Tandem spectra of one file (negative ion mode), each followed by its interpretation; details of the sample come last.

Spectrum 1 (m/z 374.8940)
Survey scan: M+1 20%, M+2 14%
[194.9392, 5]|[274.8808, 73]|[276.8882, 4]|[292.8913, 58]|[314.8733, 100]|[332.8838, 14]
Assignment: Reads as inorganic or metal-containing ion. It comes off at 0.1 min. Collision energy 30.

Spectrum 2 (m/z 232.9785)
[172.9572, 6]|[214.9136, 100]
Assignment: Reads as inorganic or metal-containing ion. The spectrum may be mixed. It comes off at 0.1 min. Collision energy 30.

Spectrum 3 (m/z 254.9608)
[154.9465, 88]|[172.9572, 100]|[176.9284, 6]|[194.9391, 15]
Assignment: Reads as inorganic or metal-containing ion. The spectrum may be mixed. It comes off at 0.1 min. Collision energy 30.

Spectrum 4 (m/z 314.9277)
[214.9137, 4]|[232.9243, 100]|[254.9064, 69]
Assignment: Reads as inorganic or metal-containing ion. It comes off at 0.1 min. Collision energy 30.

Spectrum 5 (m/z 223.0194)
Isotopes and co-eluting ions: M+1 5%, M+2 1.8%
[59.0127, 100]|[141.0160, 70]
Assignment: Likely salt cluster ion: C6H9O6Na2-. It comes off at 0.2 min. Collision energy 30.

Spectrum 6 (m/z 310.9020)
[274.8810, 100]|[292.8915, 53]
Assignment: Ion formula probably C5H5Cl2O9S-. This ion alone may not settle the call. It comes off at 0.3 min. Collision energy 30.
Annotated peaks: 274.8810: C5HCl2O7S- loss of 2 H2O; 292.8915: C5H3Cl2O8S- loss of H2O

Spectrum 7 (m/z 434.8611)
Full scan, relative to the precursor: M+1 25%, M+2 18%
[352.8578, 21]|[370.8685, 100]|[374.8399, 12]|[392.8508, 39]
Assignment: Reads as inorganic or metal-containing ion. It comes off at 0.4 min. Collision energy 30.

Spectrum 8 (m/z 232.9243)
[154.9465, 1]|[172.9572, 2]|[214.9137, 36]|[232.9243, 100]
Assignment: Reads as inorganic or metal-containing ion. It comes off at 0.4 min. Collision energy 30.

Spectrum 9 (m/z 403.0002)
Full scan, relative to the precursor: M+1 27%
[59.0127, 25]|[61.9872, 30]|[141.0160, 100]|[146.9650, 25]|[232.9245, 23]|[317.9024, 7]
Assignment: Likely salt cluster ion: C8H15O12PNa3-. It comes off at 0.4 min. Collision energy 30.

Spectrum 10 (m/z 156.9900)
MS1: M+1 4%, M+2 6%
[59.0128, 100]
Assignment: Neutral losses: H3PO4 to 59.0128. It comes off at 0.4 min. Collision energy 30.

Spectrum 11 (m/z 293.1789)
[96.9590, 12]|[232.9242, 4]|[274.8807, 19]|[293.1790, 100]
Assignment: Ion formula probably C14H29O4S-. The spectrum may be mixed. It comes off at 0.4 min. Collision energy 30.

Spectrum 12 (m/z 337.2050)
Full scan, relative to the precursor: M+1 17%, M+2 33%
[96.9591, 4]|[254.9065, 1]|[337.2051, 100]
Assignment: Ion formula probably C16H33O5S-. This ion alone may not settle the call. It comes off at 0.4 min. Collision energy 30.
Annotated peaks: 96.9591: HO4S-; 337.2051: precursor

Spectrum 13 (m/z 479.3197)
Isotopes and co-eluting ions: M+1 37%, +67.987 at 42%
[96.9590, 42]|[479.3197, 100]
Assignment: Ion formula probably C28H47O4S-. Class: Steroids and steroid derivatives. It comes off at 0.4 min. Collision energy 30.
Chance of each structure for C28H48O4S [M-H]-: CC(C)C(C)CCC(C)C1CCC2C3CC=C4CC(OS(=O)(=O)O)CCC4(C)C3CCC12C 0.11; none of these 0.89
Annotated peaks: 96.9590: HO4S-; 479.3197: precursor

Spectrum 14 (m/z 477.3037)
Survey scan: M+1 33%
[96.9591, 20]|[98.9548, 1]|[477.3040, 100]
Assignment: Ion C28H45O4S-, likely [M-H]- of C28H46O4S; structure open. It comes off at 0.4 min. Collision energy 30.
Chance of each structure for C28H46O4S [M-H]-: C=C(CCC(C)C1CCC2C3=CCC4CC(OS(=O)(=O)O)CCC4(C)C3CCC21C)C(C)C (in silico) 0.10; C=CC(C)CCCC(C)C1CCC2C3CC=C4CC(OS(=O)(=O)O)CCC4(C)C3CCC12C 0.04; none of these 0.86
Annotated peaks: 96.9591: HO4S-; 477.3040: precursor

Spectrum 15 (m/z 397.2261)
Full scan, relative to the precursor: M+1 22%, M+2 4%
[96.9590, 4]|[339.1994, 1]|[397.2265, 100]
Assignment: Ion formula probably C18H37O7S-. This scan alone may not settle the call. It comes off at 0.5 min. Collision energy 30.
Chance of each structure for C18H38O7S [M-H]-: 2-[2-(2-dodecoxyethoxy)ethoxy]ethyl hydrogen sulfate, CCCCCCCCCCCCOCCOCCOCCOS(=O)(=O)O 0.19; 9,10,18-trihydroxyoctadecan-8-yl hydrogen sulfate, CCCCCCCC(OS(=O)(=O)O)C(O)C(O)CCCCCCCCO 0.04; 1,10,11-trihydroxyoctadecan-9-yl hydrogen sulfate, CCCCCCCC(O)C(O)C(CCCCCCCCO)OS(=O)(=O)O 0.03; none of these 0.74
Annotated peaks: 96.9590: HO4S-; 397.2265: precursor

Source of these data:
Species: Mus musculus
Mass spectrometer: Thermo Q Exactive HF-X Orbitrap
This injection: method: HILIC negative mode; extract: acetonitrile/methanol/water 4/4/2; treatment: fed (control); genotype: wild type; material: Liver; chromatography: HILIC; Merck ZIC-HILIC (2.1x100 mm, 3.5 μm)
Dataset: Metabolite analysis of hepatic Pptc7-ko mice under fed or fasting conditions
